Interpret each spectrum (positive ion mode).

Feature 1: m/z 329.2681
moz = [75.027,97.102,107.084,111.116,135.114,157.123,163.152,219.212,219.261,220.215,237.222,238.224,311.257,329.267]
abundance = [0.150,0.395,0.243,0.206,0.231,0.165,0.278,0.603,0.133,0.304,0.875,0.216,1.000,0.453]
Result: Tentatively the lipid MG 16:1 (C19H36O4, [M+H]+). Eluted at 404 s.
Assigned peaks: m/z 97.102 C7H13+; m/z 107.084 C8H11+; m/z 111.116 C8H15+; m/z 157.123 C9H17O2+; m/z 219.212 C16H27+; m/z 237.222 C16H29O+ (C3H8O3 lost); m/z 311.257 C19H35O3+ (H2O lost); m/z 329.267 precursor

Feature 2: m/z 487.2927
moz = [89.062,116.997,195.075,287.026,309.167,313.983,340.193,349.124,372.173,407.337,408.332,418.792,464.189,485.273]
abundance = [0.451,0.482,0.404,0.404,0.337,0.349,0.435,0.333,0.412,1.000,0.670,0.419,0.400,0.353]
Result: Tentative composition C22H47O9S+. A better scan would help confirm this. Eluted at 378 s.

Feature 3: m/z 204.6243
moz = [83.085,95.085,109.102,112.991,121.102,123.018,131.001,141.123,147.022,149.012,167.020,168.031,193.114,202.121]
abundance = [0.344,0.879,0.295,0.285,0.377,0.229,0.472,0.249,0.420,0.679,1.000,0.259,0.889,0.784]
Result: No confident match or formula. Eluted at 406 s.

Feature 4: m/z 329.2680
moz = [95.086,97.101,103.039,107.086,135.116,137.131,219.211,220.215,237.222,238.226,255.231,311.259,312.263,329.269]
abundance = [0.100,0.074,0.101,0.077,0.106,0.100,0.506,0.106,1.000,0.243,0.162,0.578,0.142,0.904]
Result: Likely the lipid MG 16:1 (C19H36O4, [M+H]+). Eluted at 401 s.
Assigned peaks: m/z 95.086 C7H11+; m/z 97.101 C7H13+; m/z 103.039 C4H7O3+; m/z 107.086 C8H11+; m/z 135.116 C10H15+; m/z 137.131 C10H17+; m/z 219.211 C16H27+; m/z 237.222 C16H29O+ (C3H8O3 lost); m/z 255.231 C16H31O2+ (C3H6O2 lost); m/z 311.259 C19H35O3+ (H2O lost); m/z 329.269 precursor

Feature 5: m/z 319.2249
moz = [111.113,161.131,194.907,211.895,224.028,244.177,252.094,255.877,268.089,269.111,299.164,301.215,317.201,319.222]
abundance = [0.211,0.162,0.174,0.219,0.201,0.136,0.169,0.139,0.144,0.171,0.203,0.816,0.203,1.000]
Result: Tentative composition C18H32NaO3+. Another ion of the same compound would help confirm this. Much of the strong signal is not assigned to this ion. Eluted at 380 s.

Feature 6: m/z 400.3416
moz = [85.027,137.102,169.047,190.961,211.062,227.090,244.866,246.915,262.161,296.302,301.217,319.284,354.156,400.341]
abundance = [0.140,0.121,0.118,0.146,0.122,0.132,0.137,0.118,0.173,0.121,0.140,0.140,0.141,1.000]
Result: Tentative composition C23H46NO4+. Eluted at 373 s.

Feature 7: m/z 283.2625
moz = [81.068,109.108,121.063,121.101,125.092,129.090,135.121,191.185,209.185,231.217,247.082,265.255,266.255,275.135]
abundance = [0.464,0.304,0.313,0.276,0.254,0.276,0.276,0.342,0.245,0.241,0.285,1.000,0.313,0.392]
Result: Tentative composition C18H35O2+. Much of the strong signal is not assigned to this ion. Eluted at 390 s.

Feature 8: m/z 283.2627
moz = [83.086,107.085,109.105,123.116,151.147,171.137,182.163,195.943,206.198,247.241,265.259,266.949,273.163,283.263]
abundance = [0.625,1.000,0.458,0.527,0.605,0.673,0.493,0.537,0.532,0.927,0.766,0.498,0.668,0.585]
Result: Tentative composition C18H35O2+. Much of the strong signal is not assigned to this ion. Eluted at 388 s.

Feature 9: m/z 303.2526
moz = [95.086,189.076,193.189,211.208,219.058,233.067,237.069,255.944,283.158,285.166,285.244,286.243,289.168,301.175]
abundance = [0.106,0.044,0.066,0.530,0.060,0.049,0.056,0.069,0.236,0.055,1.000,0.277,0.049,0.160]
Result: Likely the lipid MG 14:0 (C17H34O4, [M+H]+). Eluted at 393 s.
Assigned peaks: m/z 95.086 C7H11+; m/z 211.208 C14H27O+ (C3H8O3 lost); m/z 285.244 C17H33O3+ (H2O lost)

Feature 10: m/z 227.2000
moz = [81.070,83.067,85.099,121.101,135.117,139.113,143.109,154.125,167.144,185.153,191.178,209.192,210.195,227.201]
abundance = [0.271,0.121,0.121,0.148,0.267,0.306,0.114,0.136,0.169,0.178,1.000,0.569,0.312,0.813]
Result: Tentatively delta-Tetradecalactone, CCCCCCCCCC1CCCC(=O)O1 or a related isomer (C14H26O2, [M+H]+). Eluted at 392 s.
Assigned peaks: m/z 81.070 C6H9+; m/z 121.101 C9H13+; m/z 139.113 C9H15O+ (C5H12O lost); m/z 143.109 C8H15O2+ (C6H12 lost); m/z 167.144 C11H19O+ (C3H8O lost); m/z 185.153 C11H21O2+ (C3H6 lost); m/z 191.178 C14H23+ (2 H2O lost); m/z 209.192 C14H25O+ (H2O lost); m/z 227.201 precursor
Structure candidates for C14H26O2 [M+H]+, most likely first: delta-Tetradecalactone, CCCCCCCCCC1CCCC(=O)O1 (0.36); gamma-Tetradecalactone, CCCCCCCCCCC1CCC(=O)O1 (0.07); 8-heptyloxocan-2-one, CCCCCCCC1CCCCCC(=O)O1 (0.04); none of these (0.53)

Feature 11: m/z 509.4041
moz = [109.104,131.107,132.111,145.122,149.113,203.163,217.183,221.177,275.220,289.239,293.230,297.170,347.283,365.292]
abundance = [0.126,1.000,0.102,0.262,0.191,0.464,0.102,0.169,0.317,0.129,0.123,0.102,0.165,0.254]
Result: Likely formula C27H56O8 ([M+H]+, ion C27H57O8+). A better scan would help confirm this. Eluted at 382 s.
Assigned peaks: m/z 131.107 C7H15O2+; m/z 145.122 C8H17O2+; m/z 203.163 C11H23O3+; m/z 221.177 C11H25O4+; m/z 275.220 C15H31O4+; m/z 289.239 C16H33O4+; m/z 293.230 C15H33O5+; m/z 347.283 C19H39O5+; m/z 365.292 C19H41O6+
Structure candidates for C27H56O8 [M+H]+, most likely first: OCCCCOCCCCOCCCCOCCCCOCCCCOCCCCOCCCO (in silico) (0.11); none of these (0.89)

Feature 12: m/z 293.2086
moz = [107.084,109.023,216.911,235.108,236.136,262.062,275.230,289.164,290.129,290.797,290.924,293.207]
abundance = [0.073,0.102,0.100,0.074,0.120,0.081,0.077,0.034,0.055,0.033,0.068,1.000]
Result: Tentative composition C16H30NaO3+. Another ion of the same compound would help confirm this. Eluted at 390 s.

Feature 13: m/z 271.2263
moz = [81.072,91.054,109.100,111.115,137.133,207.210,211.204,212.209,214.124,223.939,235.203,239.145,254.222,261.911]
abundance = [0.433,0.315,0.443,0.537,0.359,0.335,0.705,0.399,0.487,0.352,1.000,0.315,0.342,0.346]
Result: Tentative composition C16H31O3+. Eluted at 374 s.

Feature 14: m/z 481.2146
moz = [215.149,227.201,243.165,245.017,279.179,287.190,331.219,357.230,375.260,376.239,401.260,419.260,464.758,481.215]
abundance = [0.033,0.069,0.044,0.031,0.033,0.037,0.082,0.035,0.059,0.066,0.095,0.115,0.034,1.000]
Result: Mass differences fit SO3 to 401.260. Eluted at 373 s.

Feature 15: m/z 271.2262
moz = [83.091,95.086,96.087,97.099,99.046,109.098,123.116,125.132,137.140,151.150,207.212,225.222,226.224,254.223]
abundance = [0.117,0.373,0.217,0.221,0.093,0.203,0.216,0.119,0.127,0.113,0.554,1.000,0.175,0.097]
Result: Tentative composition C16H31O3+. Eluted at 389 s.
Assigned peaks: m/z 95.086 C7H11+; m/z 99.046 C5H7O2+; m/z 123.116 C9H15+; m/z 125.132 C9H17+; m/z 207.212 C15H27+ (CH2O2 + H2O lost); m/z 225.222 C15H29O+ (CH2O2 lost)

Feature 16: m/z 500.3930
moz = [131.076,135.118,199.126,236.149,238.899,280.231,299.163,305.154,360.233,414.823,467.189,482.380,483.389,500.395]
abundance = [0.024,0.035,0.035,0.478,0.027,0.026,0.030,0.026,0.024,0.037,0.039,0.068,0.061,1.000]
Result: Mass differences fit H2O to 482.380. Fragments with one fitting formula: 135.118 C10H15+. Eluted at 379 s.

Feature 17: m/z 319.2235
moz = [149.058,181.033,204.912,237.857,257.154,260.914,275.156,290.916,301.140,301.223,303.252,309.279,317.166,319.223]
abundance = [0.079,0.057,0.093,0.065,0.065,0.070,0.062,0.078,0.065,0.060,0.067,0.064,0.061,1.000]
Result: Composition C18H32NaO3+; not identified further. Another ion of the same compound would help confirm this. Eluted at 376 s.

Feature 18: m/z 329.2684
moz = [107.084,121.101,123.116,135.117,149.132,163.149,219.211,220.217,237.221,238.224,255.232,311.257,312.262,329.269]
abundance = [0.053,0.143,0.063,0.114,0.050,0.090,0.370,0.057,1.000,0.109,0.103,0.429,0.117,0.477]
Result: Likely the lipid MG 16:1 (C19H36O4, [M+H]+). Eluted at 403 s.
Assigned peaks: m/z 107.084 C8H11+; m/z 121.101 C9H13+; m/z 123.116 C9H15+; m/z 135.117 C10H15+; m/z 149.132 C11H17+; m/z 163.149 C12H19+; m/z 219.211 C16H27+; m/z 237.221 C16H29O+ (C3H8O3 lost); m/z 255.232 C16H31O2+ (C3H6O2 lost); m/z 311.257 C19H35O3+ (H2O lost); m/z 329.269 precursor

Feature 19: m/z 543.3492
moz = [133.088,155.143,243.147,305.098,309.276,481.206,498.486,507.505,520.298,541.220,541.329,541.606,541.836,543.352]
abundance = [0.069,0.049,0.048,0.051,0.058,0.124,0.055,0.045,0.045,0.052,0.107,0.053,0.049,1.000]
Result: Unknown. Eluted at 374 s.

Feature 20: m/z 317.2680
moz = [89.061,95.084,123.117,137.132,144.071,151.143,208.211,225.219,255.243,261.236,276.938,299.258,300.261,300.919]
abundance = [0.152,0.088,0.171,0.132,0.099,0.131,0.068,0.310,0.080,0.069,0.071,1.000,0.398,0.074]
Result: Likely formula C18H36O4 ([M+H]+, ion C18H37O4+). A better scan would help confirm this. Eluted at 400 s.
Assigned peaks: m/z 123.117 C9H15+; m/z 137.132 C10H17+; m/z 225.219 C15H29O+ (C3H8O3 lost); m/z 299.258 C18H35O3+ (H2O lost)

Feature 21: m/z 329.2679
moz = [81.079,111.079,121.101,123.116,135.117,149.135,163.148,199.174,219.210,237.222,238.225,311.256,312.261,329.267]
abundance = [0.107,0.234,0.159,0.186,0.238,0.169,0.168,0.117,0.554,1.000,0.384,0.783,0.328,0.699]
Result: Likely the lipid MG 16:1 (C19H36O4, [M+H]+). Eluted at 397 s.
Assigned peaks: m/z 111.079 C7H11O+; m/z 121.101 C9H13+; m/z 123.116 C9H15+; m/z 135.117 C10H15+; m/z 163.148 C12H19+; m/z 219.210 C16H27+; m/z 237.222 C16H29O+ (C3H8O3 lost); m/z 311.256 C19H35O3+ (H2O lost); m/z 329.267 precursor

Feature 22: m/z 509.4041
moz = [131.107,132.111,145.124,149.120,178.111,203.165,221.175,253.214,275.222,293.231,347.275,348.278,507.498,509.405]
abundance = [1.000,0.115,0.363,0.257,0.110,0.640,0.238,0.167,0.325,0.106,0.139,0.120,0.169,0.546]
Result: Tentative composition C27H57O8+. Eluted at 383 s.
Assigned peaks: m/z 131.107 C7H15O2+; m/z 145.124 C8H17O2+; m/z 203.165 C11H23O3+; m/z 221.175 C11H25O4+; m/z 253.214 C16H29O2+; m/z 275.222 C15H31O4+; m/z 293.231 C15H33O5+; m/z 347.275 C19H39O5+; m/z 509.405 precursor

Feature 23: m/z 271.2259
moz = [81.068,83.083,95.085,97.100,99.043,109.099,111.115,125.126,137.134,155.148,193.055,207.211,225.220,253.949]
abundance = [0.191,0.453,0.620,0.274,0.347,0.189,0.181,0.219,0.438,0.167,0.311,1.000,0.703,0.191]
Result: Tentative composition C16H31O3+. Eluted at 390 s.
Assigned peaks: m/z 95.085 C7H11+; m/z 97.100 C7H13+; m/z 99.043 C5H7O2+; m/z 111.115 C8H15+; m/z 137.134 C10H17+; m/z 207.211 C15H27+ (CH2O2 + H2O lost); m/z 225.220 C15H29O+ (CH2O2 lost)
Structure candidates for C16H30O3 [M+H]+, most likely first: Malyngolide, CCCCCCCCCC1(CO)CCC(C)C(=O)O1 (0.11); none of these (0.89)

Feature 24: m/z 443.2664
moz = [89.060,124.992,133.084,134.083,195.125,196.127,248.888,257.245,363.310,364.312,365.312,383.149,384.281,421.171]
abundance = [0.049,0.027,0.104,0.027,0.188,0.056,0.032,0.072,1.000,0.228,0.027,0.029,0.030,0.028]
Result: Tentatively CCCCCCCCCCCCOCCOCCOCCOCCOS(=O)(=O)O or a related isomer (C20H42O8S, [M+H]+). A better scan would help confirm this. Eluted at 372 s.
Assigned peaks: m/z 89.060 C4H9O2+; m/z 363.310 C20H43O5+ (SO3 lost)
Structure candidates for C20H42O8S [M+H]+, most likely first: CCCCCCCCCCCCOCCOCCOCCOCCOS(=O)(=O)O (0.53); none of these (0.47)

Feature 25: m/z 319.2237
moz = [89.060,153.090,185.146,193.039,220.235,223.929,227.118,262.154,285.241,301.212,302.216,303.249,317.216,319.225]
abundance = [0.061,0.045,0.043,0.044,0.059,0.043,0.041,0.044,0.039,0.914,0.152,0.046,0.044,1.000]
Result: Tentative composition C18H32NaO3+. Another ion of the same compound would help confirm this. Eluted at 379 s.
Assigned peaks: m/z 301.212 C18H30NaO2+ (H2O lost); m/z 319.225 precursor

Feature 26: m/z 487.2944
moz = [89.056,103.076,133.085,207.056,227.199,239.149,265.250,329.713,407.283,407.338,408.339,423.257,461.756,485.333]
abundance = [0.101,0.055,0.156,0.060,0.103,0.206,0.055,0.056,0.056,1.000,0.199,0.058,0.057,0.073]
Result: Likely C12-alkyl-5-ethoxy-sulfate, CCCCCCCCCCCCOCCOCCOCCOCCOCCOS(=O)(=O)O or a close isomer (C22H46O9S, [M+H]+). Class: Organic sulfuric acids and derivatives. A better scan would help confirm this. Eluted at 375 s.
Assigned peaks: m/z 103.076 C5H11O2+; m/z 133.085 C6H13O3+; m/z 227.199 C14H27O2+; m/z 265.250 C18H33O+; m/z 407.283 C21H43O5S+ (CH4O4 lost); m/z 407.338 C22H47O6+ (SO3 lost); m/z 423.257 C20H39O9+ (C2H8S lost)
Structure candidates for C22H46O9S [M+H]+, most likely first: C12-alkyl-5-ethoxy-sulfate, CCCCCCCCCCCCOCCOCCOCCOCCOCCOS(=O)(=O)O (0.71); none of these (0.29)

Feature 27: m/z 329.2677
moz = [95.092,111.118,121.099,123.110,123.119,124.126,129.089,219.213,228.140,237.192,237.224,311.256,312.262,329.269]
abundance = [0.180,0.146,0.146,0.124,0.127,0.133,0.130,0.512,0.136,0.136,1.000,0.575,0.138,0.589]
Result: Likely formula C19H36O4 ([M+H]+, ion C19H37O4+). Eluted at 399 s.
Assigned peaks: m/z 111.118 C8H15+; m/z 129.089 C7H13O2+; m/z 219.213 C16H27+; m/z 237.224 C16H29O+ (C3H8O3 lost); m/z 311.256 C19H35O3+ (H2O lost); m/z 329.269 precursor

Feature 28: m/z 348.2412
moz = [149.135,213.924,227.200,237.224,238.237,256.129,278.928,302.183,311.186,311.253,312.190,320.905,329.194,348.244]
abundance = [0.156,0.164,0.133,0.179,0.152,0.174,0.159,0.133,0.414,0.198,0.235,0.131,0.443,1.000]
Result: Unknown. Eluted at 403 s.

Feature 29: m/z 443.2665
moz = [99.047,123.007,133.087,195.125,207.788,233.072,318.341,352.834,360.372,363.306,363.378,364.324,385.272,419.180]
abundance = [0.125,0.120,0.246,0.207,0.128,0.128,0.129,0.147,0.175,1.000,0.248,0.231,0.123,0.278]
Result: Composition C20H43O8S+; not identified further. A better scan would help confirm this. Much of the strong signal is not assigned to this ion. Eluted at 373 s.

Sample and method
Organism or sample type: Homo sapiens
Instrument: maXis
Extract: ethanol-water 1:1
Material: facial skin swab
Method: C18 reverse phase, ESI positive, maXis
Clinical group: healthy
Project: Shiseido skin samples
Tags: skin, beauty products
